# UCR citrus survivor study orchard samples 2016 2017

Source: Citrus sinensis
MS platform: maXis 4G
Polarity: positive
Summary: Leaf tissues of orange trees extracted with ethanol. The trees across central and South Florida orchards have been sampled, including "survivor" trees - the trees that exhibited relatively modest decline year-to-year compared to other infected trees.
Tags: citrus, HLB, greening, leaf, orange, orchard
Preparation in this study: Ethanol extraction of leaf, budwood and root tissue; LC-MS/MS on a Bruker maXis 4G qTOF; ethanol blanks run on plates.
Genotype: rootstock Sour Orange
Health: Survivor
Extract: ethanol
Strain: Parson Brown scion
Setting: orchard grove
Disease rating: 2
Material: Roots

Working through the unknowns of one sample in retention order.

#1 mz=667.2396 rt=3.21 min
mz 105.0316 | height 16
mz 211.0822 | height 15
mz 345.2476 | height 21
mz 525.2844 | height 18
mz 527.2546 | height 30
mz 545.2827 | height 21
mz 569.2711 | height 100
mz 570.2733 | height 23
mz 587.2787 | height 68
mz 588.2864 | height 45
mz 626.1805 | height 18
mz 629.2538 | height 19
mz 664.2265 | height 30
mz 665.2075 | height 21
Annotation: Best ion formula, uncertain: C30H44NaO13S+. A better scan would help confirm this.

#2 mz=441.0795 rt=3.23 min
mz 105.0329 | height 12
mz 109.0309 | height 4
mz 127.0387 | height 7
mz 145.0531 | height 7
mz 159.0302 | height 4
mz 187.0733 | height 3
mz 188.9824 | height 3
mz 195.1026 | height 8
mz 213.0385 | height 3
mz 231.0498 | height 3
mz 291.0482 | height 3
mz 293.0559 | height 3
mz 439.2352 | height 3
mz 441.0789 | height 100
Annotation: Best ion formula, uncertain: C20H18NaO10+. This ion alone may not settle the call.

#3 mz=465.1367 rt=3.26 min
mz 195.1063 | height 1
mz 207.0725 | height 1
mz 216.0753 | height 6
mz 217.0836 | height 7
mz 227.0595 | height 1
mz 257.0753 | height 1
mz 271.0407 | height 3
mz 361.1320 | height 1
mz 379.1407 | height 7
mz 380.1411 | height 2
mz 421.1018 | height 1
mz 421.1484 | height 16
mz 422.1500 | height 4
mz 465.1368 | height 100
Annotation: Likely formula C20H26O11 ([M+Na]+, ion C20H26NaO11+). A better scan would help confirm this. Confidence 0.72.
Possible structures for C20H26O11 [M+Na]+ (probability): CC=Cc1cc(OC)c(OC2OC(COC(=O)CC(=O)O)C(O)C(O)C2O)c(OC)c1 (in silico): 0.12; other: 0.88

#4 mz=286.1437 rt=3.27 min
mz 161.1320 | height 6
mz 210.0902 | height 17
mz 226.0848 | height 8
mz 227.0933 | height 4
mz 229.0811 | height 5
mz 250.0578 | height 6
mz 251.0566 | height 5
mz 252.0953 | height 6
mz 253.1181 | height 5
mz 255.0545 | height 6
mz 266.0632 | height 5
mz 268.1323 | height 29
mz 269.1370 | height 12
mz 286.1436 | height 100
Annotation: Best ion formula, uncertain: C17H20NO3+. A better scan would help confirm this.

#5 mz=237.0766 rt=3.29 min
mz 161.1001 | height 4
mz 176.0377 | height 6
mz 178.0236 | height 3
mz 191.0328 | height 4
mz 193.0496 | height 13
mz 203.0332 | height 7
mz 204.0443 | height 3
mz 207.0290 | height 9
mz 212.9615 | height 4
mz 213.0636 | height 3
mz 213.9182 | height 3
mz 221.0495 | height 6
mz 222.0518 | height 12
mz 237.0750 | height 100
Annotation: Ion formula C12H13O5+; adduct and structure open.

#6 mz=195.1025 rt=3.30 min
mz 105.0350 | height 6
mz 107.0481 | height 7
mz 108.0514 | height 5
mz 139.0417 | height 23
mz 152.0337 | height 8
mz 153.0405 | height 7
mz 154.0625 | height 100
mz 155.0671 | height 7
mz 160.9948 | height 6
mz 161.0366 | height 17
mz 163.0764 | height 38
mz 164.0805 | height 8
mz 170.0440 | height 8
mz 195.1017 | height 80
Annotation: Ion formula C11H15O3+; adduct and structure open. A better scan would help confirm this. Confidence 0.97.

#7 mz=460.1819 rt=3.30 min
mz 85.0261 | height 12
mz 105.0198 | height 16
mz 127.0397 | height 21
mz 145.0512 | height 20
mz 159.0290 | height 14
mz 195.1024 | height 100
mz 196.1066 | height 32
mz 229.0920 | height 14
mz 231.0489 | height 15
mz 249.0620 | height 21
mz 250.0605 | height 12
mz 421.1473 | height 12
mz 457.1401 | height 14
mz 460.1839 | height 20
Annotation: Best ion formula, uncertain: C20H30NO11+. This ion alone may not settle the call. Confidence 0.80.

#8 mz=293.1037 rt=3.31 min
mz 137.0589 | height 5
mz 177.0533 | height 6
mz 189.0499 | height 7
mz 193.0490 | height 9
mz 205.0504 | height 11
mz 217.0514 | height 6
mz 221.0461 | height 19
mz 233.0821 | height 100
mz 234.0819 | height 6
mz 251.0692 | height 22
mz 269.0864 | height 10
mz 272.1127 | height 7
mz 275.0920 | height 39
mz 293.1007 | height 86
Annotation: Precursor loses H2O to 275.0920, C2H4O2 to 233.0821.

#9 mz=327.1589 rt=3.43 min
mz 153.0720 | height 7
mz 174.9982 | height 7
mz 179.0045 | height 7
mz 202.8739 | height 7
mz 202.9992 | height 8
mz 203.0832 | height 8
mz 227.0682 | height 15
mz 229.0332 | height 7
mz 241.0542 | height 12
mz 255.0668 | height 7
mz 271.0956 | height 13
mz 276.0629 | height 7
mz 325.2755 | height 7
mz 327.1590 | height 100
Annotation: Best ion formula, uncertain: C20H23O4+. A better scan would help confirm this.

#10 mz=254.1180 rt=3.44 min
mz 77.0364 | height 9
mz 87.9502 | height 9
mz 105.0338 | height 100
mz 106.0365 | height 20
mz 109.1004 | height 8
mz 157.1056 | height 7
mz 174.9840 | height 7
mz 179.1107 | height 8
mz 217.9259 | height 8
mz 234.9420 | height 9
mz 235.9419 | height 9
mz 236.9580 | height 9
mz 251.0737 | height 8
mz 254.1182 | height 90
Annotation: Ion formula C16H16NO2+; adduct and structure open. A better scan would help confirm this. Confidence 0.97.

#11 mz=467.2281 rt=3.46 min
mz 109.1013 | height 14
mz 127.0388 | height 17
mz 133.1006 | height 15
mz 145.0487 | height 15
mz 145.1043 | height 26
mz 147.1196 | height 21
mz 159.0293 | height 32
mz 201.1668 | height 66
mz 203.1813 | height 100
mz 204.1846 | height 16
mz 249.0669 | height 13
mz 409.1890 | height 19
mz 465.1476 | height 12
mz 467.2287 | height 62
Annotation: Best ion formula, uncertain: C24H35O9+. A better scan would help confirm this.

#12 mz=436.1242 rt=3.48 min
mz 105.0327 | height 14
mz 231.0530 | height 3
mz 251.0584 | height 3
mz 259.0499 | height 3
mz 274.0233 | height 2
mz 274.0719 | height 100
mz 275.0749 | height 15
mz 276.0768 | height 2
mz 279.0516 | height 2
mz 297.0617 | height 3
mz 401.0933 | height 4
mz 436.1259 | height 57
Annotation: Best ion formula, uncertain: C20H22NO10+. A better scan would help confirm this. Confidence 0.84.

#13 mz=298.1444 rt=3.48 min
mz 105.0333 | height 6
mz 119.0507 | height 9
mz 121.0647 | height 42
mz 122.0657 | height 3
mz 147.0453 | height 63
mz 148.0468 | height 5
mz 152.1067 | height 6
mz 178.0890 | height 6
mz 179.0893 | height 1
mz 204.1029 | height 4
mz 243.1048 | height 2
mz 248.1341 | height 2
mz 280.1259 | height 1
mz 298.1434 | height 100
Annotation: Best ion formula, uncertain: C18H20NO3+. A better scan would help confirm this. Confidence 0.82.

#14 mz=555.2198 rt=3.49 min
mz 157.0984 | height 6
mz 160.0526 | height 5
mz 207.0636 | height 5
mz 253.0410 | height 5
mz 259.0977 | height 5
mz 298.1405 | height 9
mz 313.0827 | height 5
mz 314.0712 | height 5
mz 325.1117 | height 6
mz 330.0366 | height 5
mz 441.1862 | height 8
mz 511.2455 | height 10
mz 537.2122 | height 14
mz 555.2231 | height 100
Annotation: Best ion formula, uncertain: C28H36NaO10+. A better scan would help confirm this.

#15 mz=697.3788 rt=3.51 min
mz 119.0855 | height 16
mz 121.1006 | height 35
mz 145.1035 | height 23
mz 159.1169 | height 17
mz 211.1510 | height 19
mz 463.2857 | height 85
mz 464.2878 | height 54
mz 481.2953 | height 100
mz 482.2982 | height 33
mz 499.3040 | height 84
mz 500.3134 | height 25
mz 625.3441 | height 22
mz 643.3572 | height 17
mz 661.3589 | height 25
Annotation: By mass alone: 159.1169 C12H15+, 119.0855 C9H11+.

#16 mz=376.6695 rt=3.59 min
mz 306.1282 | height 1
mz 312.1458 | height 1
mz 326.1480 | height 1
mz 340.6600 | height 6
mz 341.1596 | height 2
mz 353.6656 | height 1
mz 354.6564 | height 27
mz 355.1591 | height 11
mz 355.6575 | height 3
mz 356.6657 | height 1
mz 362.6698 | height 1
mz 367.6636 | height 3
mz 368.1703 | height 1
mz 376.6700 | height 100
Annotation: Reads as inorganic or metal-containing ion. A better scan would help confirm this. Confidence 0.78.

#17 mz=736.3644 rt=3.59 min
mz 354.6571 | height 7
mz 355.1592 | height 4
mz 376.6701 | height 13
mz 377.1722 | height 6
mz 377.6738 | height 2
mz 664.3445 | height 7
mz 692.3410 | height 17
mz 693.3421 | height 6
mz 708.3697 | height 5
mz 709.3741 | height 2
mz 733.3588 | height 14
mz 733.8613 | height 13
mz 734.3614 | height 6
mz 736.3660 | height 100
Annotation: Likely formula C35H51N7O9 ([M+Na]+, ion C35H51N7NaO9+).

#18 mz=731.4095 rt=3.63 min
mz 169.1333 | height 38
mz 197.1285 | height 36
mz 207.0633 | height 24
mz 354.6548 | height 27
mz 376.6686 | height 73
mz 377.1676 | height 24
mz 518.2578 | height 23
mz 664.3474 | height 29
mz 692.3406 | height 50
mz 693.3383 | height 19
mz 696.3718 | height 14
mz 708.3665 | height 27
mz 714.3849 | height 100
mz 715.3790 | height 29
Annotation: Assigned ions: 715.3790 C34H51N8O9+, 714.3849 C35H52N7O9+, 197.1285 C10H17N2O2+, 169.1333 C9H17N2O+. Likely formula C35H51N7O9 ([M+NH4]+, ion C35H55N8O9+). Confidence 0.81.
Possible structures for C35H51N7O9 [M+NH4]+ (probability): CC(C)C1NC(=O)C2CCCN2C(=O)C(C(C)C)NC(=O)C2CCCN2C(=O)C(C(C)O)NC(=O)CNC(=O)C(Cc2ccc(O)cc2)NC1=O (in silico): 0.10; other: 0.90

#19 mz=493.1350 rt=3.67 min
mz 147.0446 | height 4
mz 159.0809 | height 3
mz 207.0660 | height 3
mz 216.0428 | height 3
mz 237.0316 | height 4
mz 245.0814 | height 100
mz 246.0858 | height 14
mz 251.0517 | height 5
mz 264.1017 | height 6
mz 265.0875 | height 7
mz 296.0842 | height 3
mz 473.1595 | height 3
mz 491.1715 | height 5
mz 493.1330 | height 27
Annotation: Best ion formula, uncertain: C23H25O12+. A better scan would help confirm this. Confidence 0.87.

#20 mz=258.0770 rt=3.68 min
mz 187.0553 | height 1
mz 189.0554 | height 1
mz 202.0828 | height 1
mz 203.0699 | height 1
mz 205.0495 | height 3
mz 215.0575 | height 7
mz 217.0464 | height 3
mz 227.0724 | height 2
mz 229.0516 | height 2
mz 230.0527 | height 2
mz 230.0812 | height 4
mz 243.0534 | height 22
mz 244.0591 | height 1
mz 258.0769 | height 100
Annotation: Likely formula C14H11NO4 ([M+H]+, ion C14H12NO4+). Confidence 0.82.
Possible structures for C14H11NO4 [M+H]+ (probability): 1,3,5-Trihydroxy-10-methylacridone, Cn1c2cc(O)cc(O)c2c(=O)c2cccc(O)c21: 0.18; 1,3,8-trihydroxy-10-methylacridin-9-one, Cn1c2cccc(O)c2c(=O)c2c(O)cc(O)cc21: 0.07; 1,2-dihydroxy-7-methoxy-10H-acridin-9-one, COc1ccc2[nH]c3ccc(O)c(O)c3c(=O)c2c1: 0.06; other: 0.69

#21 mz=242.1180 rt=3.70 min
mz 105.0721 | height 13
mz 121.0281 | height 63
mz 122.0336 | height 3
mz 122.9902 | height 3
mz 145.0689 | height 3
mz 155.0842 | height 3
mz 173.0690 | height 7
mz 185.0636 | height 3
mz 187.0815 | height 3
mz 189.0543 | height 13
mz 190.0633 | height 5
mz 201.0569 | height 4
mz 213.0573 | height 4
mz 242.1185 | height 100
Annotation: Best ion formula, uncertain: C15H16NO2+. A better scan would help confirm this. Confidence 0.89.

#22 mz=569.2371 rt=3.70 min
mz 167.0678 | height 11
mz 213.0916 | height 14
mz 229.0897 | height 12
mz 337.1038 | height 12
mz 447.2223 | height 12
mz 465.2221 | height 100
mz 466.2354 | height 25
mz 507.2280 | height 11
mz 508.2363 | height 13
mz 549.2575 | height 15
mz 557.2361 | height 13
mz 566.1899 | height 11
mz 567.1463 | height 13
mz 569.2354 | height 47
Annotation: Best ion formula, uncertain: C29H38NaO10+. A better scan would help confirm this.

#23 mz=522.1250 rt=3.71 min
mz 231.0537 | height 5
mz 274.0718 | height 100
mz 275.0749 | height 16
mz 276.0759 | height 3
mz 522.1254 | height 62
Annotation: Candidate ion formulas, none certain: C27H24NO8S+ (score 0.08, explains 94%).

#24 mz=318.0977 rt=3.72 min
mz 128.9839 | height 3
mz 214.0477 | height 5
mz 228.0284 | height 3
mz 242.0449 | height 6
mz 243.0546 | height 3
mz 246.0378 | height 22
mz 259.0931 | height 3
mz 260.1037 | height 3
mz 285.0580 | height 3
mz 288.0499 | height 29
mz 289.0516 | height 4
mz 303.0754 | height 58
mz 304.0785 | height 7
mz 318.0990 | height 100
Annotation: Likely formula C16H15NO6 ([M+H]+, ion C16H16NO6+).

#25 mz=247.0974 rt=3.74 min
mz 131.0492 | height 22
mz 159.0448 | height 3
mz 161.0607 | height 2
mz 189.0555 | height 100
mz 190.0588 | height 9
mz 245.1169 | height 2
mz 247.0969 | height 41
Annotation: [M+H]+ of C14H14O4; a weak lead is 7-methoxy-8-(3-oxobutyl)chromen-2-one, COc1ccc2ccc(=O)oc2c1CCC(C)=O or something close to it. Confidence 0.51.
Possible structures for C14H14O4 [M+H]+ (probability): 7-methoxy-8-(3-oxobutyl)chromen-2-one, COc1ccc2ccc(=O)oc2c1CCC(C)=O: 0.42; other: 0.58

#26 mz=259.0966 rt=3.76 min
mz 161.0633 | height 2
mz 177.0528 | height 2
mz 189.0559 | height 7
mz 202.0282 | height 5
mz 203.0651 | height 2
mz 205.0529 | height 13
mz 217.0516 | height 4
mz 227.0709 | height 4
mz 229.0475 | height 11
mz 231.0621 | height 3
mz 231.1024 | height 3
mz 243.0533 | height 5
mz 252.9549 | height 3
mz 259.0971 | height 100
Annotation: Ion formula C15H15O4+; adduct and structure open. A better scan would help confirm this.

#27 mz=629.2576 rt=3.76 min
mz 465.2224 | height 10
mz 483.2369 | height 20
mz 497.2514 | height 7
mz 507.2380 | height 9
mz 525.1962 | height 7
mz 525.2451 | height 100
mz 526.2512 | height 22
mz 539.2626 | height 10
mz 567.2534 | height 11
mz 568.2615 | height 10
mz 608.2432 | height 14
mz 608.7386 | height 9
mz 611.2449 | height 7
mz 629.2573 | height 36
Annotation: Fragment formulas: 539.2626 C29H40NaO8+, 525.1962 C23H34NaO12+, 507.2380 C30H35O7+, 483.2369 C26H36NaO7+. Likely formula C31H42O12 ([M+Na]+, ion C31H42NaO12+).

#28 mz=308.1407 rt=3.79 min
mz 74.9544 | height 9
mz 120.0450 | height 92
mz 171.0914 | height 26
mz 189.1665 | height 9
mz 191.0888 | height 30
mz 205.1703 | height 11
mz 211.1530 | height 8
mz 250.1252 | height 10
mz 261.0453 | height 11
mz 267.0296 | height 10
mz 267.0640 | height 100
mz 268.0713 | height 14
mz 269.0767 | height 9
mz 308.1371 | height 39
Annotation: Best ion formula, uncertain: C18H18N3O2+. A better scan would help confirm this. Some main peaks are unassigned, so the spectrum may be mixed.

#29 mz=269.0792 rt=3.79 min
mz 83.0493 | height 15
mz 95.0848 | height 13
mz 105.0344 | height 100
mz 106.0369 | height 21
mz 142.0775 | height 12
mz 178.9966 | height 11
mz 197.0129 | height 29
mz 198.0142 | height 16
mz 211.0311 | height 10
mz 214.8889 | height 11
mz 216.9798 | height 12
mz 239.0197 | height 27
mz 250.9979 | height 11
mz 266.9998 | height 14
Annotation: By mass alone: 83.0493 C5H7O+.
